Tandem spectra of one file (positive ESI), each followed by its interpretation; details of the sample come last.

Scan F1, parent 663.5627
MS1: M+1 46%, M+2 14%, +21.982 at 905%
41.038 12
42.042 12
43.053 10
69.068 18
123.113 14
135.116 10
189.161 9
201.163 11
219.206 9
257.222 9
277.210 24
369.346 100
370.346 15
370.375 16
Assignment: Probably CE 18:3;O, C45H74O3, as [M+H]+. Another ion of the same compound would help confirm this. Estimated probability 0.76. Elutes at 1116 s. Energy setting: 20.
Assigned peaks: 41.038: C3H5+ | 43.053: C3H7+ | 69.068: C5H9+ | 135.116: C10H15+ | 189.161: C14H21+ | 201.163: C15H21+ | 257.222: C19H29+ | 369.346: C27H45+

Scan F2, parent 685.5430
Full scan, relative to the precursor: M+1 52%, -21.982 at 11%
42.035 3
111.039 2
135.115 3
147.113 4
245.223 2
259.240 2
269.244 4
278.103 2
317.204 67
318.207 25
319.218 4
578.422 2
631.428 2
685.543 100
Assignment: Likely formula C45H74O3 ([M+Na]+, ion C45H74NaO3+). Likely class: Steroids and steroid derivatives. Estimated probability 0.80. Elutes at 1116 s. Energy setting: 20.
Assigned peaks: 269.244: C17H33O2+ | 317.204: C18H30NaO3+ | 685.543: C45H74NaO3+ precursor

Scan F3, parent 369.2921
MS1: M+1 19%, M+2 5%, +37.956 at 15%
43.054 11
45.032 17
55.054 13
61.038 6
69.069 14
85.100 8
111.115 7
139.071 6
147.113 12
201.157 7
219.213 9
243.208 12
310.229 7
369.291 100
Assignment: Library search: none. Formula: undetermined. Low-mass fragments fit 111.115 C8H15+, 85.100 C6H13+, 69.069 C5H9+, 55.054 C4H7+, 45.032 C2H5O+, 43.054 C3H7+. Elutes at 1116 s. Energy setting: 20.

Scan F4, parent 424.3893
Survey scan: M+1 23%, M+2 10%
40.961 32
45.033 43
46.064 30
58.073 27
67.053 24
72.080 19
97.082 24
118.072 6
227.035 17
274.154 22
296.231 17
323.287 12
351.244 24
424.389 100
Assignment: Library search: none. Formula: undetermined. Low-mass fragments fit 72.080 C4H10N+, 46.064 C2H8N+, 45.033 C2H5O+. Elutes at 1116 s. Energy setting: 20.

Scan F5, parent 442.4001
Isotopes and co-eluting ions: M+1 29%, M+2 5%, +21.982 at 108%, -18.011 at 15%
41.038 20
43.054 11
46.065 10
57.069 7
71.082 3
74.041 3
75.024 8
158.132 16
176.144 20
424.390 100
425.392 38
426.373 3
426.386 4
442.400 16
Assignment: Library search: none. Formula: undetermined. Mass differences fit H2O to 424.390. Low-mass fragments fit 57.069 C4H9+, 46.065 C2H8N+, 43.054 C3H7+, 41.038 C3H5+. Elutes at 1116 s. Energy setting: 20.

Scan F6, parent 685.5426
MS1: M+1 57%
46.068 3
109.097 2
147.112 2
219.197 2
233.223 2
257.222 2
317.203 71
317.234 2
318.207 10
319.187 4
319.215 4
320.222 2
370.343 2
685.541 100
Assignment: Ion formula probably C45H74NaO3+. A better scan would help confirm this. Elutes at 1116 s. Energy setting: 20.

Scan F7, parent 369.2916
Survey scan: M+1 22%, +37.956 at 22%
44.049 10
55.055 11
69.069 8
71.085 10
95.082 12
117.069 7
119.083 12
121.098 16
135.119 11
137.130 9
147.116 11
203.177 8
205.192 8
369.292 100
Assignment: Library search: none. Formula: undetermined. Low-mass fragments fit 71.085 C5H11+, 69.069 C5H9+, 55.055 C4H7+, 44.049 C2H6N+. Elutes at 1117 s. Energy setting: 20.

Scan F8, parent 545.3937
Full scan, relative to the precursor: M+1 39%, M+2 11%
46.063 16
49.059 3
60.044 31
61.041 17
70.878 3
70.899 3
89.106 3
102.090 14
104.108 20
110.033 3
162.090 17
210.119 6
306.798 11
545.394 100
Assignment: Ion formula probably C28H58NaO8+. Another ion of the same compound would help confirm this. Elutes at 1117 s. Energy setting: 20.

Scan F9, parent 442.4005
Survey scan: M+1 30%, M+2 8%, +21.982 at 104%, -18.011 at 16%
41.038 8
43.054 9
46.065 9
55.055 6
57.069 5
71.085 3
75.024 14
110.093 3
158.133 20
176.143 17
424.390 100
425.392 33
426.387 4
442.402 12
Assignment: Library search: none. Formula: undetermined. Mass differences fit H2O to 424.390. Low-mass fragments fit 57.069 C4H9+, 55.055 C4H7+, 46.065 C2H8N+, 43.054 C3H7+, 41.038 C3H5+. Elutes at 1117 s. Energy setting: 20.

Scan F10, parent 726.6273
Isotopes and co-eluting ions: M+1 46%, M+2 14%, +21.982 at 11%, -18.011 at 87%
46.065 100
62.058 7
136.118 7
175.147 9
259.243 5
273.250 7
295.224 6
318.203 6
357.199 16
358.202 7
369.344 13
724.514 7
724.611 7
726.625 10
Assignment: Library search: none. Formula: undetermined. Low-mass fragments fit 62.058 C2H8NO+, 46.065 C2H8N+. Elutes at 1117 s. Energy setting: 20.

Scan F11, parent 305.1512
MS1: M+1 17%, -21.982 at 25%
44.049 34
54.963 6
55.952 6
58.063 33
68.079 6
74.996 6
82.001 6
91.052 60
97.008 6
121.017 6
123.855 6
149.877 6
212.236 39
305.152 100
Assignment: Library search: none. Formula: undetermined. Low-mass fragments fit 58.063 C3H8N+, 44.049 C2H6N+. Elutes at 1117 s. Energy setting: 20.

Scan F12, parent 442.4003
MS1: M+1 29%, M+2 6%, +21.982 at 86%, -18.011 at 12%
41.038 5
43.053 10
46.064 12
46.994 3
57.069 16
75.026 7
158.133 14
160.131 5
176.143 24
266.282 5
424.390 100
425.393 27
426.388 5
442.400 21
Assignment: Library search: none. Tentative formulas, best first: C30H52NO+ (60% of fragment height). The first would be C30H51NO as [M+H]+. Under C30H52NO+: fragment formulas: 424.390 C30H50N+, 266.282 C18H36N+, 176.143 C12H18N+, 57.069 C4H9+, 46.064 C2H8N+, 43.053 C3H7+, 41.038 C3H5+. Mass differences fit H2O to 424.390. Elutes at 1117 s. Energy setting: 20.

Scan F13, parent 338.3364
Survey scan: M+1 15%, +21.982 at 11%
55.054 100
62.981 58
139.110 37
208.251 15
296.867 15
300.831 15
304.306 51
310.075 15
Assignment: Ion formula probably C22H44NO+. A better scan would help confirm this. Some main peaks are unassigned, so the spectrum may be mixed. Elutes at 1118 s. Energy setting: 20.

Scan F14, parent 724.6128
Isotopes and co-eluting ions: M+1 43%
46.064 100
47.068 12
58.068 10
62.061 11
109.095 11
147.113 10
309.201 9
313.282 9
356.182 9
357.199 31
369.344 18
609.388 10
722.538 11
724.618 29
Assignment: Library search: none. Formula: undetermined. Low-mass fragments fit 62.061 C2H8NO+, 46.064 C2H8N+. Elutes at 1118 s. Energy setting: 20.

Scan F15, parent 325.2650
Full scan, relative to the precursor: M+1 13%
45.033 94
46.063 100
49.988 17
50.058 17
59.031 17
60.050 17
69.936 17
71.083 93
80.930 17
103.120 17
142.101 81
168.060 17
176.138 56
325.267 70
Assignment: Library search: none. Formula: undetermined. Low-mass fragments fit 71.083 C5H11+, 46.063 C2H8N+, 45.033 C2H5O+. Elutes at 1118 s. Energy setting: 20.

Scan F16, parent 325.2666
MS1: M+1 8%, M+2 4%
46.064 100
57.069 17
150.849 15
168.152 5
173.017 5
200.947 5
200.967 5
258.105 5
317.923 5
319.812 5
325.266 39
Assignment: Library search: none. Formula: undetermined. Low-mass fragments fit 57.069 C4H9+, 46.064 C2H8N+. Elutes at 1118 s. Energy setting: 20.

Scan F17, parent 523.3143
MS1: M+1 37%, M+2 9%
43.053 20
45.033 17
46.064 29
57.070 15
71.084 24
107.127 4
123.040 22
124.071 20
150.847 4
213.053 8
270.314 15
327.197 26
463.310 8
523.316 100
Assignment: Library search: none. Formula: undetermined. Low-mass fragments fit 71.084 C5H11+, 57.070 C4H9+, 46.064 C2H8N+, 45.033 C2H5O+, 43.053 C3H7+. Elutes at 1118 s. Energy setting: 20.

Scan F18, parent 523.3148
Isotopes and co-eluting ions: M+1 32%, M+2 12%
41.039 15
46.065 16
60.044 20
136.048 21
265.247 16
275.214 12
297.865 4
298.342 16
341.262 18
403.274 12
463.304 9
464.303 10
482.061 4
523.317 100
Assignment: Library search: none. Formula: undetermined. Low-mass fragments fit 60.044 C2H6NO+, 46.065 C2H8N+, 41.039 C3H5+. Elutes at 1119 s. Energy setting: 20.

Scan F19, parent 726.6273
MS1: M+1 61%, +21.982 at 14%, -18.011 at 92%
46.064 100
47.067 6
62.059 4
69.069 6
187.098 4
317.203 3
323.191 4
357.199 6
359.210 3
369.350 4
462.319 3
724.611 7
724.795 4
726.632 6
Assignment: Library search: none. Formula: undetermined. Low-mass fragments fit 69.069 C5H9+, 46.064 C2H8N+. Elutes at 1119 s. Energy setting: 20.

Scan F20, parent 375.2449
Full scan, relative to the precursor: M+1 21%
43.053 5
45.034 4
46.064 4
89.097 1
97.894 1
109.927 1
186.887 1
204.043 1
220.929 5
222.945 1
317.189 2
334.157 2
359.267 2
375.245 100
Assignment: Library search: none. Formula: undetermined. Low-mass fragments fit 89.097 C5H13O+, 46.064 C2H8N+, 45.034 C2H5O+, 43.053 C3H7+. Elutes at 1119 s. Energy setting: 20.

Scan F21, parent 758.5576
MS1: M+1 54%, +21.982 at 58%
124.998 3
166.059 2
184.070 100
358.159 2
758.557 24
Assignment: A weak lead: PC 34:2, C42H80NO8P, [M+H]+. Estimated probability 0.53. Elutes at 1119 s. Energy setting: 20.
Assigned peaks: 184.070: C5H15NO4P+ | 758.557: C42H81NO8P+ precursor

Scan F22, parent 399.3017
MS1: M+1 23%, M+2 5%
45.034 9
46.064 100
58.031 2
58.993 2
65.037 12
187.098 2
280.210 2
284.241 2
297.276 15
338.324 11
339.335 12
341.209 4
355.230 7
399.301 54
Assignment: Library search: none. Tentative formulas, best first: C22H43N2O2S+ (69% of fragment height). Low-mass fragments fit 46.064 C2H8N+, 45.034 C2H5O+. Elutes at 1119 s. Energy setting: 20.

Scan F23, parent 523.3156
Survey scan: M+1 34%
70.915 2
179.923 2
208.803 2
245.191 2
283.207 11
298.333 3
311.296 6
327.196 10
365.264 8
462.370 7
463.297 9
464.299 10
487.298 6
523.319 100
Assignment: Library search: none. Formula: undetermined. Mass differences fit 2 H2O to 487.298, C2H4O2 to 463.297. Elutes at 1119 s. Energy setting: 20.

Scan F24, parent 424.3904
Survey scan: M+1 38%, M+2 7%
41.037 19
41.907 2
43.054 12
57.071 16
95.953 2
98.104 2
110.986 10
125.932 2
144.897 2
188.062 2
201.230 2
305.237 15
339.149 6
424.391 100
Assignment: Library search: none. Formula: undetermined. Low-mass fragments fit 57.071 C4H9+, 43.054 C3H7+, 41.037 C3H5+. Elutes at 1119 s. Energy setting: 20.

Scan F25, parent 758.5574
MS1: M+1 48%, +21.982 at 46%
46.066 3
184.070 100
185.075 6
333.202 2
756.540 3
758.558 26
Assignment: A weak lead: PC 34:2, C42H80NO8P, [M+H]+. Estimated probability 0.53. Elutes at 1120 s. Energy setting: 20.
Assigned peaks: 184.070: C5H15NO4P+ | 758.558: C42H81NO8P+ precursor

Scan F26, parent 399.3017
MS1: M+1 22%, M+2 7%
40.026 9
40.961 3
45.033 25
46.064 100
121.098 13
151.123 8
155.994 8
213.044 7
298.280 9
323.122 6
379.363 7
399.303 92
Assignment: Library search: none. Formula: undetermined. Low-mass fragments fit 46.064 C2H8N+, 45.033 C2H5O+. Elutes at 1120 s. Energy setting: 20.

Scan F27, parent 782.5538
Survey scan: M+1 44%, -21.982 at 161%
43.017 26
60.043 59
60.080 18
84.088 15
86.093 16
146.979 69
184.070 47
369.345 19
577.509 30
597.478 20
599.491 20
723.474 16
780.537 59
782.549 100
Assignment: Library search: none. Formula: undetermined. Low-mass fragments fit 60.080 C3H10N+, 60.043 C2H6NO+, 43.017 C2H3O+. Elutes at 1120 s. Energy setting: 20.

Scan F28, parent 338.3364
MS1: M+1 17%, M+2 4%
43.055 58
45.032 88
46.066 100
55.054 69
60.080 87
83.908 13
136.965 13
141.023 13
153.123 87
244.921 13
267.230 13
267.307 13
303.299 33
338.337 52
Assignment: Likely formula C22H43NO ([M+H]+, ion C22H44NO+). A better scan would help confirm this. Estimated probability 0.86. Elutes at 1120 s. Energy setting: 20.
Assigned peaks: 43.055: C3H7+ | 45.032: C2H5O+ | 46.066: C2H8N+ | 55.054: C4H7+ | 60.080: C3H10N+ | 338.337: C22H44NO+ precursor

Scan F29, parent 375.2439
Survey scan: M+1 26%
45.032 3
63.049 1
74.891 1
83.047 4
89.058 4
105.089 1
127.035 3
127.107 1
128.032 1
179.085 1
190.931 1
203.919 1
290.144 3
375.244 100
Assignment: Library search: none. Formula: undetermined. Low-mass fragments fit 105.089 C5H13O2+, 89.058 C4H9O2+, 45.032 C2H5O+. Elutes at 1120 s. Energy setting: 20.

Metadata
Source: Homo sapiens
Mass spectrometer: Bruker TIMS tof MS
Sample: material: urine; extract: untreated raw urine; factor: Metabolite peak Area; chromatography: Reversed phase; Bruker Intensity Solo 1.8 C18-2 (2.1 × 100 mm 1.8 μm 90 Å); sample source: Urine
Title: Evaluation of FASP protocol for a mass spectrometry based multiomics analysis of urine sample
